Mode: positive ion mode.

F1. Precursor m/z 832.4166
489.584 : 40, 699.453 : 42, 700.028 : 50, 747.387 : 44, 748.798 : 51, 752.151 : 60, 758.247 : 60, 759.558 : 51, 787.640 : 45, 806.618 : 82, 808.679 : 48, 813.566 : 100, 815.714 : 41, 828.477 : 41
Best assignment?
No formula scored well. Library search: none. The spectrum may be mixed. Retention time: 620 s. CE 15.

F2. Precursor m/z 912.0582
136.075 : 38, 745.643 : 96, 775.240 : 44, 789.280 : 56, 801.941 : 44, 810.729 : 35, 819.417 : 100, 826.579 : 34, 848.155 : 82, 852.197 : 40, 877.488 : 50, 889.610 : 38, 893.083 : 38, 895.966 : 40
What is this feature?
No formula scored well. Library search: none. The spectrum may be mixed. Retention time: 622 s. CE 15.

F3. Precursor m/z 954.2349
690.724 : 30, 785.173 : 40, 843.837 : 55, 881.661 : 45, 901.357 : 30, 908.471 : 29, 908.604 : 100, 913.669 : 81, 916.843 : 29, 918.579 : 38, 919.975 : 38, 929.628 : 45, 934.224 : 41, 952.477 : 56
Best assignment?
Mass differences fit HF to 934.224. No formula scored well. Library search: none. The spectrum may be mixed. Retention time: 625 s. CE 15.

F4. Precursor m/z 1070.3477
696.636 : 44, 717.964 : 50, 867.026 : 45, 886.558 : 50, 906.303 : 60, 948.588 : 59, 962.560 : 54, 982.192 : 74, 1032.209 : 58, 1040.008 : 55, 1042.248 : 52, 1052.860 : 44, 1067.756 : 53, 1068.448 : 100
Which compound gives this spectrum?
Best ion formula, uncertain: C39H68N7NaO18P3S+. This ion alone may not settle the call. Some main peaks are unassigned, so the spectrum may be mixed. The spectrum may be mixed. Retention time: 632 s. CE 15.

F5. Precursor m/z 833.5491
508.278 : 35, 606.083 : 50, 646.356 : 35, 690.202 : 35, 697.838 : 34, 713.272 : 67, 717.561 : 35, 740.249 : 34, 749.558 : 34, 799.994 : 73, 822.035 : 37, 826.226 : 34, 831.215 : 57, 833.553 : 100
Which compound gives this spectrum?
No formula scored well. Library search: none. The spectrum may be mixed. Retention time: 632 s. CE 15.

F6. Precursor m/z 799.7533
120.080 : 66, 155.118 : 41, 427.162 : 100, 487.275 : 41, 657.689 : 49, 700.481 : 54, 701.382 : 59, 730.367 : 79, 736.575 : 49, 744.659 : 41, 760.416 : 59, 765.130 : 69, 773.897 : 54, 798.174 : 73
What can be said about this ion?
No formula scored well. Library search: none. The spectrum may be mixed. Retention time: 641 s. CE 15.

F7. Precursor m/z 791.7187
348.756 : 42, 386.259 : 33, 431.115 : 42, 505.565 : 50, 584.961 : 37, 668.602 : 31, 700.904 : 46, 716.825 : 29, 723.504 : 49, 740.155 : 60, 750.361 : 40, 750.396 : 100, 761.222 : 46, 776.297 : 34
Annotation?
No formula scored well. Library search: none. The spectrum may be mixed. Retention time: 680 s. CE 15.

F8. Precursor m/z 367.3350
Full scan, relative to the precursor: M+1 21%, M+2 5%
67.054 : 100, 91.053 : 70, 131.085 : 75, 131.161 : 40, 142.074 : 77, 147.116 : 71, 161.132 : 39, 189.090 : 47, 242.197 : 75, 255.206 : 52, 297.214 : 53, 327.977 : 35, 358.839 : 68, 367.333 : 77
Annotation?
Best ion formula, uncertain: C27H43+. This scan alone may not settle the call. Retention time: 695 s. CE 15.

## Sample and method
MS platform: Waters SYNAPT G2-S
